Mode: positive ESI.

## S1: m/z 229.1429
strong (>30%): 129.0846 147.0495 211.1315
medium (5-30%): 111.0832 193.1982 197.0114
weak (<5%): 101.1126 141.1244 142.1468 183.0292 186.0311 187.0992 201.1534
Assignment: Best ion formula, uncertain: C12H21O4+. This scan alone may not settle the call. Confidence 0.66. Retention 550 s.
Peak assignments: 211.1315 C12H19O3+

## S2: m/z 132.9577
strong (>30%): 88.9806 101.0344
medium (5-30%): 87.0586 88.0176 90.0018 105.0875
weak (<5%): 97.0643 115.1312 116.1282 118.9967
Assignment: Reads as inorganic or metal-containing ion. This scan alone may not settle the call. Confidence 0.78. Retention 553 s.

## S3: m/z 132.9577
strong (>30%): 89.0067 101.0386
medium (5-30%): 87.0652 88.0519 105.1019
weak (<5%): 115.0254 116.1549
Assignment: Reads as inorganic or metal-containing ion. This scan alone may not settle the call. Confidence 0.71. Retention 554 s.

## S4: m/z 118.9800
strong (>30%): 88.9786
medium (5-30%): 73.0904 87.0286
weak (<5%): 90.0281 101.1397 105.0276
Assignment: Reads as inorganic or metal-containing ion. This scan alone may not settle the call. Confidence 0.78. Retention 552 s.

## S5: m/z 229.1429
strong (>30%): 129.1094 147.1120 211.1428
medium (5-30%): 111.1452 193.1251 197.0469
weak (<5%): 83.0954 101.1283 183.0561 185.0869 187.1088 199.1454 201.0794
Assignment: Best ion formula, uncertain: C12H21O4+. This scan alone may not settle the call. Much of the strong signal is not assigned to this ion. Retention 553 s.

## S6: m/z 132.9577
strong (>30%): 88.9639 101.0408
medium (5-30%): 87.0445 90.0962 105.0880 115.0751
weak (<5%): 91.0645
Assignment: Reads as inorganic or metal-containing ion. This scan alone may not settle the call. Confidence 0.75. Retention 552 s.

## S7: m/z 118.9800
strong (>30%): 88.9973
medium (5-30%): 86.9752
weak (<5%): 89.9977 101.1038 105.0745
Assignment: Reads as inorganic or metal-containing ion. This scan alone may not settle the call. Confidence 0.78. Retention 553 s.

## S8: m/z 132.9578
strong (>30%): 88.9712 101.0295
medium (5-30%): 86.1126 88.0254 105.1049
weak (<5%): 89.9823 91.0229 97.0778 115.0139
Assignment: Reads as inorganic or metal-containing ion. This scan alone may not settle the call. Confidence 0.74. Retention 550 s.

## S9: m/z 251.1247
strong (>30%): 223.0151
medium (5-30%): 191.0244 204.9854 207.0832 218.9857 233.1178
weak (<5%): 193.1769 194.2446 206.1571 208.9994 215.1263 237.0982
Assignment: Best ion formula, uncertain: C12H20NaO4+. Another ion of the same compound would help confirm this. Much of the strong signal is not assigned to this ion. Retention 551 s.

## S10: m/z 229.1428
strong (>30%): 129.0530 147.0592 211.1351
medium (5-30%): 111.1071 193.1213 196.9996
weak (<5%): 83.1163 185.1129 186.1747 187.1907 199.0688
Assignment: Best ion formula, uncertain: C12H21O4+. This scan alone may not settle the call. Retention 554 s.

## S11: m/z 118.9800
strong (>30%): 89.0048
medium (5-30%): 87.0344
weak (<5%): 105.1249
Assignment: Reads as inorganic or metal-containing ion. This scan alone may not settle the call. Confidence 0.78. Retention 555 s.

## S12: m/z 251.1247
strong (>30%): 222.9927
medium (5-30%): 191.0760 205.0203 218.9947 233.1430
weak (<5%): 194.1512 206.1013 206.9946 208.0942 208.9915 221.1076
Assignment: Best ion formula, uncertain: C12H20NaO4+. Another ion of the same compound would help confirm this. Much of the strong signal is not assigned to this ion. Retention 550 s.

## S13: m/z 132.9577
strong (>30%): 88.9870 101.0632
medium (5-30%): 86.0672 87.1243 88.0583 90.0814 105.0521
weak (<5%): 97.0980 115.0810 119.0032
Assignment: Reads as inorganic or metal-containing ion. This scan alone may not settle the call. Confidence 0.67. Retention 555 s.

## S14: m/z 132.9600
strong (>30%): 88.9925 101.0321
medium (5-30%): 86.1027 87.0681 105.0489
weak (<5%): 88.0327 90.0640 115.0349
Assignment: Reads as inorganic or metal-containing ion. This scan alone may not settle the call. Confidence 0.78. Retention 557 s.

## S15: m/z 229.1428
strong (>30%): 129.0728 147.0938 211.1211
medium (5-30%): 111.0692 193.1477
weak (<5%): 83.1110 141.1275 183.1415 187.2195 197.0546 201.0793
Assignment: The ion is C12H21O4+. This scan alone may not settle the call. Much of the strong signal is not assigned to this ion. Retention 555 s.

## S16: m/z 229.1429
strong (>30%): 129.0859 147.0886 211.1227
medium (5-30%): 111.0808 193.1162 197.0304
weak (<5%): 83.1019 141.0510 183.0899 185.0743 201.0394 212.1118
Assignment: Best ion formula, uncertain: C12H21O4+. This scan alone may not settle the call. Much of the strong signal is not assigned to this ion. Retention 556 s.

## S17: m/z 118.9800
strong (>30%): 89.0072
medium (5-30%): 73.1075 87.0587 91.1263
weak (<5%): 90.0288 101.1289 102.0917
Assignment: Reads as inorganic or metal-containing ion. This scan alone may not settle the call. Confidence 0.78. Retention 551 s.

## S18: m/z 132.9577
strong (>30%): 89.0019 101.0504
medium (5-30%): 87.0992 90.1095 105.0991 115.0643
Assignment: Reads as inorganic or metal-containing ion. This scan alone may not settle the call. Confidence 0.71. Retention 551 s.

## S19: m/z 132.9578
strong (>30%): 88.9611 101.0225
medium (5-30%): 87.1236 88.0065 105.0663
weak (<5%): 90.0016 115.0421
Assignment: Reads as inorganic or metal-containing ion. This scan alone may not settle the call. Confidence 0.72. Retention 556 s.

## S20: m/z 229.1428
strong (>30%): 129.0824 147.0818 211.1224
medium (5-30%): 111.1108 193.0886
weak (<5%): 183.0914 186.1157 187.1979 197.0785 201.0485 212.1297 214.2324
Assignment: Best ion formula, uncertain: C12H21O4+. This scan alone may not settle the call. Much of the strong signal is not assigned to this ion. Retention 551 s.

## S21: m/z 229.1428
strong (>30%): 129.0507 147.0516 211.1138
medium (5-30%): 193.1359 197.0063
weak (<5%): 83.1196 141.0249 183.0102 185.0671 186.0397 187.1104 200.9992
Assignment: Best ion formula, uncertain: C12H21O4+. This scan alone may not settle the call. Much of the strong signal is not assigned to this ion. Retention 557 s.

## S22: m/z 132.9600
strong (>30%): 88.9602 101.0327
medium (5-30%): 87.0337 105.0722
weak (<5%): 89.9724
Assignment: Reads as inorganic or metal-containing ion. This scan alone may not settle the call. Confidence 0.78. Retention 558 s.

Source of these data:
MS platform: LTQ Orbitrap Velos (Thermo Scientific)
Run type: pooled QC
Dataset: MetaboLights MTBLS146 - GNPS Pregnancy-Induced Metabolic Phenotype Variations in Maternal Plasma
Tags: Homo sapiens
